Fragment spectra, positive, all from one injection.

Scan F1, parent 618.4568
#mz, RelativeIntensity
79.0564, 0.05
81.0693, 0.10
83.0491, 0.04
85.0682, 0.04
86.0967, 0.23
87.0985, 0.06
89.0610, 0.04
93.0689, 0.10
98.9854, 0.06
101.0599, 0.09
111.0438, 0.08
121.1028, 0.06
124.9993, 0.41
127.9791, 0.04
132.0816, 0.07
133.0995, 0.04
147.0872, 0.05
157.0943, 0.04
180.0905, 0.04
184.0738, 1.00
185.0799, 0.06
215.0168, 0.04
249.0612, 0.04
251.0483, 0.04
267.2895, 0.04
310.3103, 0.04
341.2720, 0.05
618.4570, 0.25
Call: Low-mass fragments fit 121.1028 C9H13+, 86.0967 C5H12N+. No formula scored well. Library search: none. Elutes at 4.1 min.

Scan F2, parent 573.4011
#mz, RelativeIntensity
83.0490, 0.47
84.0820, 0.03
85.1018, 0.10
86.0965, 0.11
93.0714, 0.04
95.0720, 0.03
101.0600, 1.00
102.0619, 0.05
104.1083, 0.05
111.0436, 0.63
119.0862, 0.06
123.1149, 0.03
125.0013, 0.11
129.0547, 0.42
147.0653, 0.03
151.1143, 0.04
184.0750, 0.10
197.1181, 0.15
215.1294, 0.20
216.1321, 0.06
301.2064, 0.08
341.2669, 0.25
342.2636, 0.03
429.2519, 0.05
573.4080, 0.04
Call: Low-mass fragments fit 104.1083 C5H14NO+, 86.0965 C5H12N+, 85.1018 C6H13+. No formula scored well. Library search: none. Elutes at 4.1 min.

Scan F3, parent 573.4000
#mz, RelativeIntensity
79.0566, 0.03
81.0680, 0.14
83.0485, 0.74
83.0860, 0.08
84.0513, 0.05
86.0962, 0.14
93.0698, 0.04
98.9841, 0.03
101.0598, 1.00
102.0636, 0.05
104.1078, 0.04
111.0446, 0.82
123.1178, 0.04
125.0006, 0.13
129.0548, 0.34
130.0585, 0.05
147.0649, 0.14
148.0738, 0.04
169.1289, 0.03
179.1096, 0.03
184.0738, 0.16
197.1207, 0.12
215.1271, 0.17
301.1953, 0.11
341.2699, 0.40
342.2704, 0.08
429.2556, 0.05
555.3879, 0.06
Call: Low-mass fragments fit 86.0962 C5H12N+, 83.0860 C6H11+. No formula scored well. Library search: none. Elutes at 4.2 min.

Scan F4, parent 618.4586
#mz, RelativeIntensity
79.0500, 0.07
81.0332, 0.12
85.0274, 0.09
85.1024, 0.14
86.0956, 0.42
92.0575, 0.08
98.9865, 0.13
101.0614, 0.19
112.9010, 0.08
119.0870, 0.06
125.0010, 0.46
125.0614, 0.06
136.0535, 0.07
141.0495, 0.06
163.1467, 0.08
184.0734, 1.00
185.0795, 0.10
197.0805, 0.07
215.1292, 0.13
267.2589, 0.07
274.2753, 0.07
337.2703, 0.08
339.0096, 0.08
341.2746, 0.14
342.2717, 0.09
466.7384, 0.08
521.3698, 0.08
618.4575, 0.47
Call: Low-mass fragments fit 125.0614 C7H9O2+, 101.0614 C5H9O2+, 86.0956 C5H12N+, 85.1024 C6H13+. No formula scored well. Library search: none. Elutes at 4.2 min.

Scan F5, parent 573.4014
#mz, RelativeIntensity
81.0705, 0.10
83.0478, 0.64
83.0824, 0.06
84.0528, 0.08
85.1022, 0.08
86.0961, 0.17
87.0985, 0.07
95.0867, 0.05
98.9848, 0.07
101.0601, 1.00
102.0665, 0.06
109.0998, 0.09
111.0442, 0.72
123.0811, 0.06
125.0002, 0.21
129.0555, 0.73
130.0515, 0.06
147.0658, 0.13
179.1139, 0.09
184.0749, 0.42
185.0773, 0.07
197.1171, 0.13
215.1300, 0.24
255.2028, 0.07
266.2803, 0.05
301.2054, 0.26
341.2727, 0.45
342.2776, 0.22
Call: Low-mass fragments fit 95.0867 C7H11+, 86.0961 C5H12N+, 85.1022 C6H13+, 81.0705 C6H9+. No formula scored well. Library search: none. Elutes at 4.2 min.

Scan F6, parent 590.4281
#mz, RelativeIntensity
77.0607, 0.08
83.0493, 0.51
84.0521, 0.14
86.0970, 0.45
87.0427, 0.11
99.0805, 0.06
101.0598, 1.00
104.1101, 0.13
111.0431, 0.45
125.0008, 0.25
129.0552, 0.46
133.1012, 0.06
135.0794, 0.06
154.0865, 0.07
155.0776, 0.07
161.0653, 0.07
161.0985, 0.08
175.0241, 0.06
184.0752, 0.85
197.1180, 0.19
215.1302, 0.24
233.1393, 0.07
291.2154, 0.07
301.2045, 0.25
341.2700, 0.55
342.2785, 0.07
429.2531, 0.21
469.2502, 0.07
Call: Low-mass fragments fit 87.0427 C4H7O2+, 86.0970 C5H12N+, 77.0607 C3H9O2+. No formula scored well. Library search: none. Elutes at 4.2 min.

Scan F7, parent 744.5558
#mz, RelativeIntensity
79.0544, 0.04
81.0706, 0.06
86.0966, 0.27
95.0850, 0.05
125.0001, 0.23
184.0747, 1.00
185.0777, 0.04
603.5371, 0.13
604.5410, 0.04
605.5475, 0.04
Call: Ion formula C41H79NO8P+; adduct and structure open. This scan alone may not settle the call. Estimated probability 0.95. Elutes at 4.3 min.
Peaks:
- 81.0706 C6H9+
- 86.0966 C5H12N+
- 95.0850 C7H11+
- 603.5371 C39H71O4+

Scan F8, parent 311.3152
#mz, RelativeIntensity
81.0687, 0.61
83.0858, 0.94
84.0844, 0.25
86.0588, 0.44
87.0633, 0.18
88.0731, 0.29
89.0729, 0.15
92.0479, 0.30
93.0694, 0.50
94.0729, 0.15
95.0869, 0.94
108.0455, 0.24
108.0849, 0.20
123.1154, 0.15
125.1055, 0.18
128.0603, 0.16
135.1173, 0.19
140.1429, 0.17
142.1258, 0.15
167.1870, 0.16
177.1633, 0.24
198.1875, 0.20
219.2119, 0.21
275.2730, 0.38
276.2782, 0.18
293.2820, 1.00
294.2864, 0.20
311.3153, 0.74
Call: Tentative formulas, best first: C18H39N4+ (60% of fragment height). Top candidate: [M+H]+ of C18H38N4. If C18H39N4+: assigned ions: 140.1429 C9H18N+, 135.1173 C10H15+, 125.1055 C7H13N2+, 123.1154 C9H15+, 95.0869 C7H11+, 93.0694 C7H9+, 92.0479 C6H6N+, 83.0858 C6H11+, 81.0687 C6H9+. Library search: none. Elutes at 4.3 min.

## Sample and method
Species: Mus musculus
MS platform: maXis
Study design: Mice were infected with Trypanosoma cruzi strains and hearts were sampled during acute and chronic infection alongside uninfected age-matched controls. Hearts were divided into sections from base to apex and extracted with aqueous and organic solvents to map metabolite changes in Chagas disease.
This injection: material: heart tissue; health: uninfected control
Dataset: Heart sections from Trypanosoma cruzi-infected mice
